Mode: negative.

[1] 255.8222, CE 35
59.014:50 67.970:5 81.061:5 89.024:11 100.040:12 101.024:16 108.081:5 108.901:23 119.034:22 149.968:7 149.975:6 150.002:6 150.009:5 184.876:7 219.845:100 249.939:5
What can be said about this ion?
Reads as inorganic or metal-containing ion. This scan alone may not settle the call. The spectrum may be mixed. Retention 265 s.

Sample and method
Organism: Vibrio cholerae
MS platform: Thermo Fusion Orbitrap
This injection: strain: N16961 background; method: hilic neg; material: bacterial cells
Dataset: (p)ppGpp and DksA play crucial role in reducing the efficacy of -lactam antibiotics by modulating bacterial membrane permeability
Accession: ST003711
